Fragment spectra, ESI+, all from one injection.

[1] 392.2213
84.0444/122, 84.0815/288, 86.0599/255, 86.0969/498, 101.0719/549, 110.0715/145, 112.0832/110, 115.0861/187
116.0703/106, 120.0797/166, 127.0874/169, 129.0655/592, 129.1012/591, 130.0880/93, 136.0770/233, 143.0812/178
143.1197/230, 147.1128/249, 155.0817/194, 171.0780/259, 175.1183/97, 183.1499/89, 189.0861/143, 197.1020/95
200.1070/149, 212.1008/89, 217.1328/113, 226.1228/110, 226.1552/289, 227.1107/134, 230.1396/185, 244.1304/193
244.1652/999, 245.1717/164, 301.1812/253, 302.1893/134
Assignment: By mass alone: 143.0812 C6H11N2O2+, 129.0655 C5H9N2O2+, 120.0797 C8H10N+, 116.0703 C5H10NO2+, 115.0861 C5H11N2O+, 86.0969 C5H12N+, 86.0599 C4H8NO+, 84.0444 C4H6NO+. No confident formula. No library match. Retention 2.3 min.

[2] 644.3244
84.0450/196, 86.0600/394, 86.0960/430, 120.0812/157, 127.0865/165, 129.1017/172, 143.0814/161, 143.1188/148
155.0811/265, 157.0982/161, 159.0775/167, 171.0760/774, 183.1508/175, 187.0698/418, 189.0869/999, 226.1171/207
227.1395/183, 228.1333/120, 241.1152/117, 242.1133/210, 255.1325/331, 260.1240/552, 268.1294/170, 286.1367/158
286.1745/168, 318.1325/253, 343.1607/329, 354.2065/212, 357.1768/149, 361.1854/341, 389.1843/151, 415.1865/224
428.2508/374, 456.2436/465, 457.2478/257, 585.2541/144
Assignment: C27H46N7O11+; most likely C27H45N7O11 as [M+H]+. No structure assigned. Confidence 0.75. Retention 2.4 min.
Annotated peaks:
- m/z 457.2478 C17H37N4O10+
- m/z 389.1843 C24H25N2O3+
- m/z 357.1768 C15H25N4O6+
- m/z 286.1745 C13H24N3O4+
- m/z 255.1325 C12H19N2O4+
- m/z 228.1333 C10H18N3O3+
- m/z 227.1395 C11H19N2O3+
- m/z 226.1171 C10H16N3O3+
- m/z 171.0760 C7H11N2O3+
- m/z 155.0811 C7H11N2O2+
- m/z 143.0814 C6H11N2O2+
- m/z 129.1017 C6H13N2O+
- m/z 127.0865 C6H11N2O+
- m/z 120.0812 C8H10N+
- m/z 86.0960 C5H12N+
- m/z 86.0600 C4H8NO+
- m/z 84.0450 C4H6NO+

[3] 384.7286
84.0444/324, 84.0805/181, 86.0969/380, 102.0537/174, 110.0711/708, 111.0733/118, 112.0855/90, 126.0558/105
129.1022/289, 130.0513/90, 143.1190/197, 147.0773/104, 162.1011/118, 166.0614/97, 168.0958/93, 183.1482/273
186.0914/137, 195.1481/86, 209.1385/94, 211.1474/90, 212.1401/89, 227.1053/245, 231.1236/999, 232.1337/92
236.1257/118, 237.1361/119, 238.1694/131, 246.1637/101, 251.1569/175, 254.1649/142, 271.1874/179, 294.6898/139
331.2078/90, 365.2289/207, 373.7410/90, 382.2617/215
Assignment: By mass alone: 129.1022 C6H13N2O+, 86.0969 C5H12N+, 84.0805 C5H10N+, 84.0444 C4H6NO+. No confident formula. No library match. Retention 2.2 min.

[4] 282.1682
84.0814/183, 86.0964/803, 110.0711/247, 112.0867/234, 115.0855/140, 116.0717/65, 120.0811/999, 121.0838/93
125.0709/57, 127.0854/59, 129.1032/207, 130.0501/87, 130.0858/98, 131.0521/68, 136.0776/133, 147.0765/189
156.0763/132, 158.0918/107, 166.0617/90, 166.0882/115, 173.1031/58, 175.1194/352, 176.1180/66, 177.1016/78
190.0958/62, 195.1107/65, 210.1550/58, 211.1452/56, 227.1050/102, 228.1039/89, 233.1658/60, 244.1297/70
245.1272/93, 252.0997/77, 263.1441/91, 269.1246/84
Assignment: By mass alone: 130.0501 C5H8NO3+, 115.0855 C5H11N2O+, 86.0964 C5H12N+, 84.0814 C5H10N+. No confident formula. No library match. Retention 2.3 min.

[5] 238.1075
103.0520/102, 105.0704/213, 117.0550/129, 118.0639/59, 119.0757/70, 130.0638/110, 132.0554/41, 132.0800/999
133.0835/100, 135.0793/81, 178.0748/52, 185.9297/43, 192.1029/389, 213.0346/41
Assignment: C12H16NO4+; most likely C12H15NO4 as [M+H]+. No structure assigned. A better scan would help confirm this. Confidence 0.86. Retention 2.1 min.
Annotated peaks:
- m/z 135.0793 C9H11O+
- m/z 132.0800 C9H10N+
- m/z 130.0638 C9H8N+
- m/z 118.0639 C8H8N+
- m/z 117.0550 C5H9O3+
- m/z 105.0704 C8H9+

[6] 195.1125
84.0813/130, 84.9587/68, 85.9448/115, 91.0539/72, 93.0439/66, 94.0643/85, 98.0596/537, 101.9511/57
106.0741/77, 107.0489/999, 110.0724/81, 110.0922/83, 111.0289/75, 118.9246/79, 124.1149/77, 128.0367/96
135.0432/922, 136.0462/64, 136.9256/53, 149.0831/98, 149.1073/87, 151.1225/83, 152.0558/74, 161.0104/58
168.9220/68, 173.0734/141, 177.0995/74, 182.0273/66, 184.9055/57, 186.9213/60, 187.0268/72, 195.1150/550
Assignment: Possibly a dimer of the ion at 98.0596. Candidate ion formulas, none certain: C10H15N2O2+ (score 0.89, explains 69%). The first would be C10H14N2O2 as [M+H]+. If C10H15N2O2+: fragments: 151.1225 C9H15N2+, 149.1073 C9H13N2+, 135.0432 C8H7O2+, 107.0489 C7H7O+, 98.0596 C5H8NO+, 94.0643 C6H8N+, 93.0439 C5H5N2+, 91.0539 C7H7+, 84.0813 C5H10N+. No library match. Retention 2.1 min.

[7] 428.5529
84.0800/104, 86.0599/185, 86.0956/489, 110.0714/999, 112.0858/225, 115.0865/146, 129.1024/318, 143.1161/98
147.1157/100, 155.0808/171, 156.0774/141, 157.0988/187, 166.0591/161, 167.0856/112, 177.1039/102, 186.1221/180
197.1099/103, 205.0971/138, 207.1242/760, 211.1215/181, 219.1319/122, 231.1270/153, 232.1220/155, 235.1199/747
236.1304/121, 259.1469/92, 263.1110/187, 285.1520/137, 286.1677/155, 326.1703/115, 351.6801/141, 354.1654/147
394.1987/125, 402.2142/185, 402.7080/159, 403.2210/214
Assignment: By mass alone: 147.1157 C11H15+, 129.1024 C6H13N2O+, 115.0865 C5H11N2O+, 112.0858 C5H10N3+, 86.0956 C5H12N+, 86.0599 C4H8NO+, 84.0800 C5H10N+. No confident formula. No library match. Retention 2.2 min.

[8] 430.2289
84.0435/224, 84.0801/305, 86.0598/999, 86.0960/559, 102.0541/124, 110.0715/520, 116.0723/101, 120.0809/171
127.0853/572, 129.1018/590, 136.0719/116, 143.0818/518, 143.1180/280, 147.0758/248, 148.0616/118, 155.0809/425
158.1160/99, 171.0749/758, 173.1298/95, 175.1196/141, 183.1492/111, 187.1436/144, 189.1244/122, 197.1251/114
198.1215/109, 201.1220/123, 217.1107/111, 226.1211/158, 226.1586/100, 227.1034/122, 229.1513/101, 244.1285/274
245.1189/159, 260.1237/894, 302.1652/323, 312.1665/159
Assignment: Tentative composition C18H32N5O7+. Confidence 0.58. Retention 2.3 min.
Annotated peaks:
- m/z 312.1665 C13H22N5O4+
- m/z 302.1652 C8H24N5O7+
- m/z 260.1237 C10H18N3O5+
- m/z 244.1285 C10H18N3O4+
- m/z 227.1034 C10H15N2O4+
- m/z 226.1586 C16H20N+
- m/z 226.1211 C15H16NO+
- m/z 201.1220 C9H17N2O3+
- m/z 189.1244 C11H15N3+•
- m/z 187.1436 C9H19N2O2+
- m/z 183.1492 C10H19N2O+
- m/z 171.0749 C5H9N5O2+•
- m/z 155.0809 C7H11N2O2+
- m/z 148.0616 C6H6N5+
- m/z 147.0758 C5H11N2O3+
- m/z 143.1180 C7H15N2O+
- m/z 143.0818 C6H11N2O2+
- m/z 136.0719 C3H10N3O3+
- m/z 129.1018 C6H13N2O+
- m/z 120.0809 C8H10N+
- m/z 110.0715 C5H8N3+
- m/z 102.0541 C4H8NO2+
- m/z 86.0960 C5H12N+
- m/z 86.0598 C4H8NO+
- m/z 84.0801 C5H10N+
- m/z 84.0435 C4H6NO+

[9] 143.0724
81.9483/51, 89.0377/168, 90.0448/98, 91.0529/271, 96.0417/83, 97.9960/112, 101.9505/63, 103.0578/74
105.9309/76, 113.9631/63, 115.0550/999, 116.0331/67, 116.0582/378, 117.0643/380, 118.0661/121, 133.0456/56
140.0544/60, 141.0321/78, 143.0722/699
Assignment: By mass alone: 89.0377 C7H5+. No confident formula. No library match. Retention 2.1 min.

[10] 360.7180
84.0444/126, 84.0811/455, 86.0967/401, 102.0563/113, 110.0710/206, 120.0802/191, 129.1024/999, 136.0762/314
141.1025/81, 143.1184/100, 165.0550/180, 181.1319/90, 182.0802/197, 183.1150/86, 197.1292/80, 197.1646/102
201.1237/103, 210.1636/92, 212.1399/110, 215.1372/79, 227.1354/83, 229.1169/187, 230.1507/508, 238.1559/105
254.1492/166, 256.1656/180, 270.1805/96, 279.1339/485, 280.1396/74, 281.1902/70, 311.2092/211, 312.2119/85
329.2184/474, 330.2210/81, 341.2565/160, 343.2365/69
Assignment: By mass alone: 143.1184 C7H15N2O+, 141.1025 C7H13N2O+, 136.0762 C8H10NO+, 129.1024 C6H13N2O+, 120.0802 C8H10N+, 86.0967 C5H12N+, 84.0811 C5H10N+, 84.0444 C4H6NO+. No confident formula. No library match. Retention 2.4 min.

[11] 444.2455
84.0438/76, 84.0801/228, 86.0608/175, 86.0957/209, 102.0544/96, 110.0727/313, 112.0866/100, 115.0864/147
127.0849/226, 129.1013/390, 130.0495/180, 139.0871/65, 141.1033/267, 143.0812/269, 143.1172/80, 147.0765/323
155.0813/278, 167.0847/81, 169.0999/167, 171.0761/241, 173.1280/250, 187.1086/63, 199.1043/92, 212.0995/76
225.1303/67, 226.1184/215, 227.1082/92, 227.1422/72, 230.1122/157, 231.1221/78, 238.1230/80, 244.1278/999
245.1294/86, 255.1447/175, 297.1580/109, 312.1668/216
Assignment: Tentative composition C19H34N5O7+. Confidence 0.54. Retention 2.2 min.
Annotated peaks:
- m/z 312.1668 C13H22N5O4+
- m/z 297.1580 C18H21N2O2+
- m/z 255.1447 C11H19N4O3+
- m/z 244.1278 C10H18N3O4+
- m/z 238.1230 C16H16NO+
- m/z 230.1122 C9H16N3O4+
- m/z 227.1422 C16H19O+
- m/z 226.1184 C10H16N3O3+
- m/z 199.1043 C4H15N4O5+
- m/z 173.1280 C8H17N2O2+
- m/z 171.0761 C7H11N2O3+
- m/z 169.0999 C13H13+
- m/z 167.0847 C13H11+
- m/z 155.0813 C7H11N2O2+
- m/z 147.0765 C5H11N2O3+
- m/z 143.1172 C7H15N2O+
- m/z 143.0812 C6H11N2O2+
- m/z 139.0871 C7H11N2O+
- m/z 130.0495 C5H8NO3+
- m/z 129.1013 C6H13N2O+
- m/z 115.0864 C5H11N2O+
- m/z 112.0866 C5H10N3+
- m/z 102.0544 C4H8NO2+
- m/z 86.0957 C5H12N+
- m/z 84.0801 C5H10N+
- m/z 84.0438 C4H6NO+

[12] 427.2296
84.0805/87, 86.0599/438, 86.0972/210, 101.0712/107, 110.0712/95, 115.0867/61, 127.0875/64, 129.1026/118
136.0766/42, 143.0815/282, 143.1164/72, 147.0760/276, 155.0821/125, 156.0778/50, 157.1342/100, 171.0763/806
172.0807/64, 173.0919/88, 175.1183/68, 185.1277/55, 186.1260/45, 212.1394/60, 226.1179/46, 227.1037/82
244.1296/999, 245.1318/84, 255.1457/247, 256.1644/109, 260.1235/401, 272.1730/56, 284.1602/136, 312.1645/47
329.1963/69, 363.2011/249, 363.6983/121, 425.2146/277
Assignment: By mass alone: 147.0760 C5H11N2O3+, 129.1026 C6H13N2O+, 115.0867 C5H11N2O+, 101.0712 C4H9N2O+, 86.0599 C4H8NO+, 84.0805 C5H10N+. No confident formula. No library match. Retention 2.3 min.

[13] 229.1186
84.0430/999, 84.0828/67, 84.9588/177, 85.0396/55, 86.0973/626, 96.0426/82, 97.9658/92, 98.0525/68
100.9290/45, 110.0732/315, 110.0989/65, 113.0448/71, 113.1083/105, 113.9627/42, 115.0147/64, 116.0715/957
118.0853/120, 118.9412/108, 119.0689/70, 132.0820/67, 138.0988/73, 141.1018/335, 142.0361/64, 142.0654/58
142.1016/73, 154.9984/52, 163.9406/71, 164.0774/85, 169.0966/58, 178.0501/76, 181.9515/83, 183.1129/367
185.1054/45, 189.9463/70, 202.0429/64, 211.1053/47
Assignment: Ion formula C10H17N2O4+; adduct and structure open. A better scan would help confirm this. Retention 2.2 min.

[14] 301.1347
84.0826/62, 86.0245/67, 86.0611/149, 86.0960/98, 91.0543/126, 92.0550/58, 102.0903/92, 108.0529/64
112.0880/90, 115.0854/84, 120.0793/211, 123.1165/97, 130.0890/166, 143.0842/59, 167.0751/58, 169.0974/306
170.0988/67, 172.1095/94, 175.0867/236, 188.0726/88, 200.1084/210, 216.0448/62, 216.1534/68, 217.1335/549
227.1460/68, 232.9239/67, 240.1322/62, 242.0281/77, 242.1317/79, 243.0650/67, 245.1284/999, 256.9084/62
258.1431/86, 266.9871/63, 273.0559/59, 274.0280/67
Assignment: By mass alone: 123.1165 C9H15+, 115.0854 C5H11N2O+, 91.0543 C7H7+, 86.0960 C5H12N+. Candidate ion formulas, none certain: C17H18FN2O2+ (score 0.08, explains 68%). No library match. Retention 2.0 min.

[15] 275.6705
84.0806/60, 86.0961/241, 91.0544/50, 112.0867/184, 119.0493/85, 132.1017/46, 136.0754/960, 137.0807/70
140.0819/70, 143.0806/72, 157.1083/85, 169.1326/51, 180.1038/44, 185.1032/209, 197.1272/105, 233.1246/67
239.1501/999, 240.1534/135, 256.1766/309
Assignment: No confident formula. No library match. Retention 2.4 min.

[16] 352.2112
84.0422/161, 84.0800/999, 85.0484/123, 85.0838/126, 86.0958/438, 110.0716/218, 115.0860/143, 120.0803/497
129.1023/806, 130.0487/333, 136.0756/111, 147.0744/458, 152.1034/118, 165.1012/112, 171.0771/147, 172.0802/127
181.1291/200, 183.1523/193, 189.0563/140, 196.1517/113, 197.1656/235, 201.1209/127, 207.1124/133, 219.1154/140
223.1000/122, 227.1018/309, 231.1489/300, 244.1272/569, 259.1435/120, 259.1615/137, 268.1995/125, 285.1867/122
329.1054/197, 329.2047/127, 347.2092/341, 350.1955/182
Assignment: By mass alone: 136.0756 C8H10NO+, 130.0487 C5H8NO3+, 129.1023 C6H13N2O+, 120.0803 C8H10N+, 115.0860 C5H11N2O+, 86.0958 C5H12N+, 84.0800 C5H10N+. No confident formula. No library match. Retention 2.4 min.

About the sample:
Organism: Cutibacterium acnes
Acquired on: maXis
Preparation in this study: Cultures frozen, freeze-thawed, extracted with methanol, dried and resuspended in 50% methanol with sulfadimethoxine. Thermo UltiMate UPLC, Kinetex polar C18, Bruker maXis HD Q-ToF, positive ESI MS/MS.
Sample metadata: method: polar C18 reverse phase, positive ESI, maXis Q-ToF; medium: fecal culture medium with bile salts; extract: methanol; material: bacterial culture; strain: Propionibacterium acnes SK182; time: 72 h anaerobic incubation
Study: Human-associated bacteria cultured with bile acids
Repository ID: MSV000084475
